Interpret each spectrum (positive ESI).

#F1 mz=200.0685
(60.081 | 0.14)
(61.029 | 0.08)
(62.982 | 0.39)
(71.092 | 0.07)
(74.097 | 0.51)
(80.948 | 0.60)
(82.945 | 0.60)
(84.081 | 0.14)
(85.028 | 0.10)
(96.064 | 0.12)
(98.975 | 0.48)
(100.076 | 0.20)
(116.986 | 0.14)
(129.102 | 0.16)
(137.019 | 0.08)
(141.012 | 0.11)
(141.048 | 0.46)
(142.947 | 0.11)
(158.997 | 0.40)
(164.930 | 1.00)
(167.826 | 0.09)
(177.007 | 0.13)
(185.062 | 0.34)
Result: Composition C7H15KNO3+; not identified further. This ion alone may not settle the call. tR 15 s.

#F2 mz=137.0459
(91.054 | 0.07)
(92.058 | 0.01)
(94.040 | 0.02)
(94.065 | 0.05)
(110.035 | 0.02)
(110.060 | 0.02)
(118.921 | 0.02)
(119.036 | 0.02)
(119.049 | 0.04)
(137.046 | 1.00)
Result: Ion C5H5N4O+, likely [M+H]+ of C5H4N4O; structure open. tR 16 s.

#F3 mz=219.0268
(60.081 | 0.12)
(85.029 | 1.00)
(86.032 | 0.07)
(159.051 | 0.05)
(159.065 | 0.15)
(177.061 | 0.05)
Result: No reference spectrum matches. No confident formula. Fragments with one fitting formula: 85.029 C4H5O2+. tR 16 s.

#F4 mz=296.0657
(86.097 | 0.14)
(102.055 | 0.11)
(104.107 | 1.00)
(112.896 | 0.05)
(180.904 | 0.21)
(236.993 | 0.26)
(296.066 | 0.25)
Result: [M+K]+ of C8H20NO6P, probably Glycero-3-phosphocholine, C[N+](C)(C)CCOP(=O)([O-])OCC(O)CO. Likely class: Glycerophospholipids. Confidence 0.90. tR 16 s.
Structure candidates for C8H20NO6P [M+K]+, most likely first: Glycero-3-phosphocholine, C[N+](C)(C)CCOP(=O)([O-])OCC(O)CO: 90%; other: 10%
Fragment ions: 296.066 C8H20KNO6P+ (precursor); 236.993 C5H11KO6P+ (C3H9N lost); 104.107 C5H14NO+ choline; 102.055 C4H8NO2+ (C4H12KO4P lost); 86.097 C5H12N+

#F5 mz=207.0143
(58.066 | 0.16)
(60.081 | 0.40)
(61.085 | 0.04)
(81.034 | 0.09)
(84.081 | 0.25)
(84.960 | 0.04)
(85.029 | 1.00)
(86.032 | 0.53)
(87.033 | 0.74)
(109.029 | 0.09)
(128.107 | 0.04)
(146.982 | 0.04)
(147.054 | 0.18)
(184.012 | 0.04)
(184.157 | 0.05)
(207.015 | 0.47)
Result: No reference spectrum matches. No confident formula. tR 16 s.

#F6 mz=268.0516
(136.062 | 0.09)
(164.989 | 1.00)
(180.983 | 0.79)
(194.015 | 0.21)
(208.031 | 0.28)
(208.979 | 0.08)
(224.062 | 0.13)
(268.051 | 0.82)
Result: [M+K]+ of C9H15N3O2S, probably Ergothioneine, C[N+](C)(C)C(Cc1cnc([S-])[nH]1)C(=O)O. Likely class: Carboxylic acids and derivatives. This ion alone may not settle the call. Confidence 0.71. tR 17 s.
Fragment ions: 268.051 C9H15KN3O2S+ (precursor); 224.062 C8H15KN3S+ (CO2 lost); 208.979 C6H6KN2O2S+ (C3H9N lost); 208.031 C7H11KN3S+ (C2H4O2 lost); 194.015 C6H9KN3S+ (C3H6O2 lost); 180.983 C5H6KN2OS+ (C4H9NO lost); 164.989 C5H6KN2S+ (C4H9NO2 lost)

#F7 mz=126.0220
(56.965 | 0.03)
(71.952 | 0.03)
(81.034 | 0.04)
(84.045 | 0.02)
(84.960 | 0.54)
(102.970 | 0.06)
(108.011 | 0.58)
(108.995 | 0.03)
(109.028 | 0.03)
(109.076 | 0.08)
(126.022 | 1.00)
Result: C2H7NO3S, seen as [M+H]+; assigned to Taurine, NCCS(=O)(=O)O. tR 18 s.

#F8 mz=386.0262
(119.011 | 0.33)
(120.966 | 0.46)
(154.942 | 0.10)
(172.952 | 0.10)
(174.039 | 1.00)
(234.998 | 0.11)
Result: Best ion formula, uncertain: C10H14KN5O7P+. This ion alone may not settle the call. Confidence 0.68. tR 18 s.

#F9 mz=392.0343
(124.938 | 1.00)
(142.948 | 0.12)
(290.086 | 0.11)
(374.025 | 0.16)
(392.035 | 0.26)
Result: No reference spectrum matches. No confident formula. Mass differences fit H2O to 374.025. tR 18 s.

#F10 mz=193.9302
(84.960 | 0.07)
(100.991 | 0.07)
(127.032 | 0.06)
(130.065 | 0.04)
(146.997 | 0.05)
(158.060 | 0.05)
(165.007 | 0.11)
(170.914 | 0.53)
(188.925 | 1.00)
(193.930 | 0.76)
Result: Reads as inorganic or metal-containing ion. Confidence 0.80. tR 19 s.

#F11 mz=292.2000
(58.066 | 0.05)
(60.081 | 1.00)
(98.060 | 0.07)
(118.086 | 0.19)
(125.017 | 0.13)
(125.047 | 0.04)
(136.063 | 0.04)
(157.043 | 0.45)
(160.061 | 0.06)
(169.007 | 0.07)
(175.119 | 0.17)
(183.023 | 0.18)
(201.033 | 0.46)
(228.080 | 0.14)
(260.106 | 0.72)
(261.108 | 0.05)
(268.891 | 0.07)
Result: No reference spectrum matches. No confident formula. Fragments with one fitting formula: 118.086 C5H12NO2+, 98.060 C5H8NO+, 60.081 C3H10N+. tR 19 s.

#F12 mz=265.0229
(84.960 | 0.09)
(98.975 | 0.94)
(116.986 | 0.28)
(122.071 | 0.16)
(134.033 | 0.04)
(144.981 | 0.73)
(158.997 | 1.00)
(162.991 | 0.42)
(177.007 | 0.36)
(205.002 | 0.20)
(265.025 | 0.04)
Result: Probably not a sample metabolite as such: calcium adduct ion, CaC7H13O8+. Confidence 0.92. tR 19 s.

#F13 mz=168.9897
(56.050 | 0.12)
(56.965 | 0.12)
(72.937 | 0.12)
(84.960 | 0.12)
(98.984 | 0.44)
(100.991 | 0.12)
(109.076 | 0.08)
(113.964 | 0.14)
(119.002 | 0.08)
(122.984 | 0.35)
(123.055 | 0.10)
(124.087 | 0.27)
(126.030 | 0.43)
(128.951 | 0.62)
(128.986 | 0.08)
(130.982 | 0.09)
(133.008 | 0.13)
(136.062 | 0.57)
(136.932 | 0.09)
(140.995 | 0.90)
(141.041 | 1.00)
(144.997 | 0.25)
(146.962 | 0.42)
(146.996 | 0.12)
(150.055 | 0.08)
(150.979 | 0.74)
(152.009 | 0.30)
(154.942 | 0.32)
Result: Ion C3H6O6P+, likely [M+H]+ of C3H5O6P; structure open. tR 20 s.

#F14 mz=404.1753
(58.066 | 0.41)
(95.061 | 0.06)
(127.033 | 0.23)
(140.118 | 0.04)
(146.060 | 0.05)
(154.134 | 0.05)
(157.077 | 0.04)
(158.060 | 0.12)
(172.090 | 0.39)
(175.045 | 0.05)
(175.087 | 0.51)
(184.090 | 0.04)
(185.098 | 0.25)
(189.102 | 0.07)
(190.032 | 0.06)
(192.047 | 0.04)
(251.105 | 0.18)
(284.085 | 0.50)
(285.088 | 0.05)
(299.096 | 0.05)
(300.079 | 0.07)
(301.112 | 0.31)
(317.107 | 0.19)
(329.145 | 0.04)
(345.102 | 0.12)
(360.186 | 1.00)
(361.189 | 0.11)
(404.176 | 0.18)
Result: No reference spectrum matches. Formula candidates: C19H26N5O3S+ (96% of fragment height). Mass differences fit CO2 to 360.186, C3H9N to 345.102. Fragments with one fitting formula: 95.061 C5H7N2+, 58.066 C3H8N+. tR 20 s.

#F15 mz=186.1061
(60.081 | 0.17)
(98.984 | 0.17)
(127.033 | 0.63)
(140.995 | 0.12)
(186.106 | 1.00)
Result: Composition C8H16N3S+; not identified further. This scan alone may not settle the call. Confidence 0.98. tR 21 s.
Structure candidates for C8H16N3S [M]+, most likely first: C[N+](C)(C)CCc1c[nH]c(=S)[nH]1: 23%; other: 77%
Fragment ions: 186.106 C8H16N3S+ (precursor); 127.033 C5H7N2S+ (C3H9N lost); 60.081 C3H10N+ (C5H6N2S lost)

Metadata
Organism: Mus musculus
Mass spectrometer: Q Exactive
Preparation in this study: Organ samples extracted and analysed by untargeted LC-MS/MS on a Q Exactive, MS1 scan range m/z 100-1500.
Run details: material: blood; sex: female
Study: ABX 3D Mouse Plates 22-28
MassIVE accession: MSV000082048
